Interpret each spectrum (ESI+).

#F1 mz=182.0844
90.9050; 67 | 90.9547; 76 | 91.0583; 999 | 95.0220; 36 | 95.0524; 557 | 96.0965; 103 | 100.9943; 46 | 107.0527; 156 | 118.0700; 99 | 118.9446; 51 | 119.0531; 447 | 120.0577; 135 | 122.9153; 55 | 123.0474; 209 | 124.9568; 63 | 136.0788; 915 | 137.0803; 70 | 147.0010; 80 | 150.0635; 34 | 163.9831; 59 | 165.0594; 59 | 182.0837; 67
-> Ion formula probably C6H16NO3S+. A better scan would help confirm this. It comes off at 27 s.
Peak assignments: 91.0583 C4H11S+ (C2H5NO3 lost); 107.0527 C4H11OS+ (C2H5NO2 lost); 118.0700 C5H12NS+ (CH2O2 + H2O lost); 119.0531 C5H11OS+ (CH5NO2 lost); 123.0474 C4H11O2S+ (C2H5NO lost); 136.0788 C5H14NOS+ (CH2O2 lost); 165.0594 C6H13O3S+ (NH3 lost); 182.0837 precursor

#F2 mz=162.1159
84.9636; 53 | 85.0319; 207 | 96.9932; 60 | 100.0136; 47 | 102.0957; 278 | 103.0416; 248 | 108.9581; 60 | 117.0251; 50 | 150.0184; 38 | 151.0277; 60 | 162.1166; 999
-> Mass differences fit C3H9N to 103.0416, C2H4O2 to 102.0957. Formula: undetermined. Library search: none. It comes off at 26 s.

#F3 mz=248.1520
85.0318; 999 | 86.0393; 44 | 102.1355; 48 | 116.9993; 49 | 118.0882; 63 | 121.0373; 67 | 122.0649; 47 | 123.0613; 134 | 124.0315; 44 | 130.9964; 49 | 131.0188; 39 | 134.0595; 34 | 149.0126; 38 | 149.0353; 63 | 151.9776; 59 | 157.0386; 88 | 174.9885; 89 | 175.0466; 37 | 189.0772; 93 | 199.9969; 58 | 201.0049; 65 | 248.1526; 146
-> The ion is C11H22NO5+. A better scan would help confirm this. Some main peaks are unassigned, so the spectrum may be mixed. It comes off at 25 s.

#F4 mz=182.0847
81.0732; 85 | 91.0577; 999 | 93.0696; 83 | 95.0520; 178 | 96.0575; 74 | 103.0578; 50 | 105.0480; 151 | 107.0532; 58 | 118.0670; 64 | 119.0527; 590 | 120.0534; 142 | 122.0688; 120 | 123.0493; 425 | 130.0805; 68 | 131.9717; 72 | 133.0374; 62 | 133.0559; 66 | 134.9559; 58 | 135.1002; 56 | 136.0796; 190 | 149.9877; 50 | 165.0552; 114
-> C6H16NO3S+; most likely C6H15NO3S as [M+H]+. No structure assigned. A better scan would help confirm this. It comes off at 26 s.
Peak assignments: 91.0577 C4H11S+ (C2H5NO3 lost); 103.0578 C5H11S+ (CH5NO3 lost); 107.0532 C4H11OS+ (C2H5NO2 lost); 118.0670 C5H12NS+ (CH2O2 + H2O lost); 119.0527 C5H11OS+ (CH5NO2 lost); 123.0493 C4H11O2S+ (C2H5NO lost); 135.1002 C6H15O3+ (HNS lost); 136.0796 C5H14NOS+ (CH2O2 lost)

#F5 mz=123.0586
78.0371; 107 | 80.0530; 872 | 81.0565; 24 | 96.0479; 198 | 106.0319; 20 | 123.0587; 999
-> Mass differences fit HCN to 96.0479, HNCO to 80.0530, CH3NO to 78.0371. Formula: undetermined. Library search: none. It comes off at 24 s.

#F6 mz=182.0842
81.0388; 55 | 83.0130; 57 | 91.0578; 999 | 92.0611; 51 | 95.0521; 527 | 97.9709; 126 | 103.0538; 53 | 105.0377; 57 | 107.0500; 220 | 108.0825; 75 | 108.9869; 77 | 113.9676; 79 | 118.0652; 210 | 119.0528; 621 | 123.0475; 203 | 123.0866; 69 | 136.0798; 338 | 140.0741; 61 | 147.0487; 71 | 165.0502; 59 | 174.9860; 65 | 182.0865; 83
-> C6H16NO3S+; most likely C6H15NO3S as [M+H]+. No structure assigned. A better scan would help confirm this. It comes off at 25 s.
Peak assignments: 83.0130 C4H3O2+ (C2H13NOS lost); 91.0578 C4H11S+ (C2H5NO3 lost); 105.0377 C4H9OS+ (C2H7NO2 lost); 119.0528 C5H11OS+ (CH5NO2 lost); 123.0475 C4H11O2S+ (C2H5NO lost); 136.0798 C5H14NOS+ (CH2O2 lost); 147.0487 C6H11O2S+ (H2O + NH3 lost); 182.0865 precursor

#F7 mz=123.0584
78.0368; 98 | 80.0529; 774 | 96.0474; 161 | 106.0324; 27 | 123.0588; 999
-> Mass differences fit HCN to 96.0474, HNCO to 80.0529, CH3NO to 78.0368. Formula: undetermined. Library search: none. It comes off at 21 s.

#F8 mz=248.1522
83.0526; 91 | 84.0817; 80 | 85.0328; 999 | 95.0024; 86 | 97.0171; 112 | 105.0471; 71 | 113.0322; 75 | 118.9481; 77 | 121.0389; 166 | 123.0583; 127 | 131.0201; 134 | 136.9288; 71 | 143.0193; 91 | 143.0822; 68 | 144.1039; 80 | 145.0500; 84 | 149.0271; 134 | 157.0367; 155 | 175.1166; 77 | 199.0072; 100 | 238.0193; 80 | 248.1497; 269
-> Ion formula probably C11H22NO5+. A better scan would help confirm this. Some main peaks are unassigned, so the spectrum may be mixed. It comes off at 26 s.

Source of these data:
Sample origin: Mus musculus
Mass spectrometer: maXis
Health: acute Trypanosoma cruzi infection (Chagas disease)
Material: heart tissue
Title: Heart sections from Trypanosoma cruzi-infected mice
Tags: Trypanosoma cruzi, Chagas disease, heart sections, cell culture, parasite, acute
